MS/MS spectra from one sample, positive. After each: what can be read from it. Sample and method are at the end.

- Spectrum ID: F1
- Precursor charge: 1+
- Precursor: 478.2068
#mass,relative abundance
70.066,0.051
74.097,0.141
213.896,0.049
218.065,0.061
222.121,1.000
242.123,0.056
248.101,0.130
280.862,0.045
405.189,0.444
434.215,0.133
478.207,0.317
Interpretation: Small ions: 74.097 C4H12N+, 70.066 C4H8N+. No confident formula. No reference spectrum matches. Retention 2.8 min.

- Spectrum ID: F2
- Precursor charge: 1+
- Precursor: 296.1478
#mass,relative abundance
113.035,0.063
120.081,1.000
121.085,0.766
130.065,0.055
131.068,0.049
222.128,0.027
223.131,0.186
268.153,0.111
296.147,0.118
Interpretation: Tentative composition C18H19N2O2+. What was isolated is the M+1 isotope of that ion. Retention 2.8 min.

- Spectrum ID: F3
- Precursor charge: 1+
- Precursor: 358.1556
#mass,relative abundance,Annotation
74.097,0.047,
86.097,0.027,
121.028,0.082,C7H5O2+
121.065,0.034,
130.065,1.000,C9H8N+
183.092,0.109,C12H11N2+ loss of C10H9NO2
199.088,0.022,
229.072,0.022,
229.097,0.518,C13H13N2O2+ loss of C9H7N
238.133,0.067,
259.105,0.023,
281.080,0.024,
303.329,0.033,
312.147,0.041,
Interpretation: Tentative composition C22H20N3O2+. Another ion of the same compound would help confirm this. Retention 2.8 min.

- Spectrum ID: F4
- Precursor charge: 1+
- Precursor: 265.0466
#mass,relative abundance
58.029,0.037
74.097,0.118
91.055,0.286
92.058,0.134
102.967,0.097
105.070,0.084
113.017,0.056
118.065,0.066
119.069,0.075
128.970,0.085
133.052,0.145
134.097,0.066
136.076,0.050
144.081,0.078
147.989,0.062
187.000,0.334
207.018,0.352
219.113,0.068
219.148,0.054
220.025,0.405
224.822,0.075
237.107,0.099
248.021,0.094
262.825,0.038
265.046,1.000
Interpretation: Neutral losses: NH3 to 248.021, CH3NO to 220.025, C6H6 to 187.000. Small ions: 136.076 C8H10NO+, 118.065 C8H8N+, 105.070 C8H9+, 91.055 C7H7+. Often a marker: 91.055 (benzyl or tropylium); isomers are possible. No confident formula. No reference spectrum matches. Retention 2.9 min.

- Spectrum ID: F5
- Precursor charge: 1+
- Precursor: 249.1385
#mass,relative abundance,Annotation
91.055,0.035,
105.070,1.000,C8H9+ loss of C9H8N2
136.076,0.042,
143.081,0.033,
145.076,0.059,C9H9N2+ loss of C8H8
203.118,0.031,
231.773,0.021,
249.139,0.806,precursor
Interpretation: Tentative composition C17H17N2+. Retention 2.9 min.

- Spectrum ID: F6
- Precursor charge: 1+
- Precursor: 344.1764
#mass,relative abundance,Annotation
50.035,0.017,
74.097,0.047,C4H12N+
86.097,0.024,C5H12N+
89.060,0.021,
121.065,0.018,C8H9O+
163.934,0.018,
186.091,0.023,
198.128,0.027,C14H16N+ loss of C8H6N2O
201.103,0.032,C12H13N2O+ loss of C10H9N
213.102,0.371,C13H13N2O+ loss of C9H9N
214.110,0.314,C13H14N2O+•
215.118,0.044,C13H15N2O+ loss of C9H7N
223.087,0.024,C14H11N2O+ loss of C8H11N
224.118,0.030,
227.118,0.045,C14H15N2O+ loss of C8H7N
344.176,1.000,precursor
Interpretation: Tentative composition C22H22N3O+. Retention 3.0 min.

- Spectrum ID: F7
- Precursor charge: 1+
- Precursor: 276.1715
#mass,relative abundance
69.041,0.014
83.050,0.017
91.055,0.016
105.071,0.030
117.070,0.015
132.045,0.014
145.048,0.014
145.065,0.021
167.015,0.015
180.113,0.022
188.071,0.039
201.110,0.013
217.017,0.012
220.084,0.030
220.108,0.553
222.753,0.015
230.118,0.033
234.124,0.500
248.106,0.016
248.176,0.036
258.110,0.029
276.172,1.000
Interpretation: Neutral losses: C3H6 to 234.124, C4H8 to 220.108. Small ions: 105.071 C8H9+. Tentative formulas, best first: C15H22N3O2+, score 0.21. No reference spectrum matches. Retention 3.0 min.

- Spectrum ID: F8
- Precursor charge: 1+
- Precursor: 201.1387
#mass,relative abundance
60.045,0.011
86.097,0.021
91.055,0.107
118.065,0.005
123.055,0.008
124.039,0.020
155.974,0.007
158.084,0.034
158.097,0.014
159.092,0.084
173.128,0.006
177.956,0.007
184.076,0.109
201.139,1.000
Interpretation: Neutral losses: C3H6 to 159.092. Small ions: 159.092 C10H11N2+, 158.097 C11H12N+, 91.055 C7H7+. Often a marker: 159.092 (tryptophan immonium), 91.055 (benzyl or tropylium); isomers are possible. No confident formula. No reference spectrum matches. Retention 3.0 min.

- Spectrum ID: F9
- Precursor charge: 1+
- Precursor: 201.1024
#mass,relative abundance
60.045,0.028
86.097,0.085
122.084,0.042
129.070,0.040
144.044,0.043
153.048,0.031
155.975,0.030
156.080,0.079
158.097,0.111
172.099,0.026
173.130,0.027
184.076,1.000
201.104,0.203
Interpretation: Neutral losses: NH3 to 184.076, HNCO to 158.097. Tentative formulas, best first: C12H13N2O+, score 0.98. Top candidate: [M+H]+ of C12H12N2O. If C12H13N2O+: fragments: 184.076 C12H10NO+, 158.097 C11H12N+, 156.080 C11H10N+, 144.044 C9H6NO+. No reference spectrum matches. Retention 3.2 min.

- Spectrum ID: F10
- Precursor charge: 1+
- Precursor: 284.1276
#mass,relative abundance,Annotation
69.070,0.056,C5H9+
72.081,0.042,C4H10N+
86.097,0.602,C5H12N+ loss of C12H6O3
91.055,0.248,C7H7+ loss of C10H11NO3
93.070,0.039,
97.065,0.038,
107.086,0.052,C8H11+ loss of C9H7NO3
120.081,1.000,C8H10N+ loss of C9H8O3
130.066,0.209,C9H8N+ loss of C8H10O3
132.102,0.328,
135.117,0.076,
166.086,0.329,C9H12NO2+ loss of C8H6O
197.106,0.056,
225.102,0.046,
238.121,0.041,
Interpretation: Tentatively O=C(Cc1ccccc1)NC(Cc1ccccc1)C(=O)O (C17H17NO3, [M+H]+). Retention 3.4 min.
Structure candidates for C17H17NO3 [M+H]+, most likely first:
  O=C(Cc1ccccc1)NC(Cc1ccccc1)C(=O)O 0.68
  other 0.32

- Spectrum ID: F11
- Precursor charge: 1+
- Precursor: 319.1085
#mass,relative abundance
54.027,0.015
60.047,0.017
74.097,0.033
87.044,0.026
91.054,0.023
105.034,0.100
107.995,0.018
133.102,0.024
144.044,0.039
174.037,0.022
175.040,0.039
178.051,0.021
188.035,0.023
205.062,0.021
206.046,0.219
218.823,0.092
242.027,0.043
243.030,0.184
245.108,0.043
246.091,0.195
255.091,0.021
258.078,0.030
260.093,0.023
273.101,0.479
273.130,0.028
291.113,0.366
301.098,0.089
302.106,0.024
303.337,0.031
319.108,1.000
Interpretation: Tentative composition C19H15N2O3+. Retention 3.4 min.

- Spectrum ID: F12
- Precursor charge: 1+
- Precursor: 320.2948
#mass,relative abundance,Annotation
58.066,0.335,C3H8N+
91.055,0.889,C7H7+
95.893,0.021,
105.070,0.038,C8H9+
108.044,0.031,
160.075,0.041,
193.098,0.116,
208.144,0.024,
220.035,0.057,
228.233,0.423,C14H30NO+ loss of C7H8
247.095,0.054,
274.105,0.092,
274.190,0.128,
292.116,0.070,
303.328,0.021,
320.295,1.000,precursor
Interpretation: Likely benzyl-(12-hydroxydodecyl)-dimethylazanium, C[N+](C)(CCCCCCCCCCCCO)Cc1ccccc1 or a close isomer (C21H38NO, [M]+). Retention 3.5 min.
Structure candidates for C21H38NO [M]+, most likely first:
  benzyl-(12-hydroxydodecyl)-dimethylazanium, C[N+](C)(CCCCCCCCCCCCO)Cc1ccccc1 0.74
  other 0.26

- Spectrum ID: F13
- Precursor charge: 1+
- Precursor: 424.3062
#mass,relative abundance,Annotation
57.070,0.105,C4H9+
70.066,0.053,C4H8N+
74.097,1.000,C4H12N+
128.993,0.039,
213.065,0.045,
218.815,0.242,
323.375,0.046,
Interpretation: Tentative composition C24H42NO5+. Retention 3.7 min.

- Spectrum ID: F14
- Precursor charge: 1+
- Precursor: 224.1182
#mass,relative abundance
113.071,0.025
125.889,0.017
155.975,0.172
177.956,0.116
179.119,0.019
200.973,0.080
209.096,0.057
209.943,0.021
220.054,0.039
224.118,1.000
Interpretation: Reads as inorganic or metal-containing ion. Retention 3.9 min.

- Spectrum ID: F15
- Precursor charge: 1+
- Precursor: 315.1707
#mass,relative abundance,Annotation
57.071,0.135,C4H9+
69.071,0.041,C5H9+
80.948,0.037,
129.070,0.086,C10H9+ loss of C8H14N2O3
131.085,0.071,C10H11+ loss of C8H12N2O3
147.081,0.050,C10H11O+ loss of C8H12N2O2
156.081,0.042,C11H10N+ loss of C7H13NO3
158.097,0.132,C11H12N+ loss of C7H11NO3
168.081,0.043,C12H10N+ loss of C6H13NO3
175.123,0.031,
183.092,0.041,C12H11N2+ loss of C6H12O3
184.076,0.093,C12H10NO+ loss of C6H13NO2
185.108,0.101,C12H13N2+ loss of C6H10O3
186.092,0.049,C12H12NO+ loss of C6H11NO2
187.112,0.040,
201.102,0.238,C12H13N2O+ loss of C6H10O2
202.087,0.042,C12H12NO2+ loss of C6H11NO
212.111,0.148,
213.103,0.114,C13H13N2O+ loss of C5H10O2
233.166,0.026,
241.170,0.189,C16H21N2+ loss of C2H2O3
251.154,0.062,C17H19N2+ loss of CH2O2 + H2O
255.148,0.025,
269.112,0.026,
269.132,0.040,
269.165,1.000,C17H21N2O+ loss of CH2O2
269.190,0.031,
273.159,0.129,
287.176,0.034,
315.173,0.201,precursor
Interpretation: C18H23N2O3+; most likely C18H22N2O3 as [M+H]+. No structure assigned. Retention 4.0 min.

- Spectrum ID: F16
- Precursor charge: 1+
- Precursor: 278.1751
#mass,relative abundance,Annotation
62.089,0.067,
85.102,0.101,C6H13+ loss of C10H11NO3
92.089,0.060,
120.081,1.000,C8H10N+ loss of C8H14O3
166.086,0.464,C9H12NO2+ loss of C7H12O
218.983,0.338,
219.116,0.080,
260.107,0.064,
Interpretation: Tentatively Phe-C7:0, CCCCCCC(=O)NC(Cc1ccccc1)C(=O)O (C16H23NO3, [M+H]+). Likely class: Carboxylic acids and derivatives. Retention 4.1 min.
Structure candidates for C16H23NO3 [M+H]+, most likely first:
  Phe-C7:0, CCCCCCC(=O)NC(Cc1ccccc1)C(=O)O 0.52
  other 0.48

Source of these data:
Sample origin: Bacillus subtilis
Study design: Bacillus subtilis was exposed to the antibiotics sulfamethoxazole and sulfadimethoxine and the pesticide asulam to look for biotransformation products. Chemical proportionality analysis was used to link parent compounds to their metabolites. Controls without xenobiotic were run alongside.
Treatment: untreated control
Study: ChemProp2-Xenobiotic Metabolism
Accession: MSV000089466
